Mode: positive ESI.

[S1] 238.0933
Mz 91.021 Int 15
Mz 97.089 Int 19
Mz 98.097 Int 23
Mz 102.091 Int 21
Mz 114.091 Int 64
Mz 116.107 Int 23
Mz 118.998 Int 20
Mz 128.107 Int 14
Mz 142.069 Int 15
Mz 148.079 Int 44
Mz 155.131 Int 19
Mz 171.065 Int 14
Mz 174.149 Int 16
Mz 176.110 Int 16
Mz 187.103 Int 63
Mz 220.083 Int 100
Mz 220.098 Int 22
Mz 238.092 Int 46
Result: Best ion formula, uncertain: C9H12N5O3+. This spectrum alone may not be enough to confirm it. RT 1.1 min.

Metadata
Source given for the study: environmental samples
Mass spectrometer: Q Exactive
Study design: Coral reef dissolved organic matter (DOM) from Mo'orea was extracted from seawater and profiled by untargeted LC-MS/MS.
Method: Q Exactive LC-MS/MS, PPL extract
Setting: coral reef, Mo'orea
Material: seawater DOM (PPL extract)
Title: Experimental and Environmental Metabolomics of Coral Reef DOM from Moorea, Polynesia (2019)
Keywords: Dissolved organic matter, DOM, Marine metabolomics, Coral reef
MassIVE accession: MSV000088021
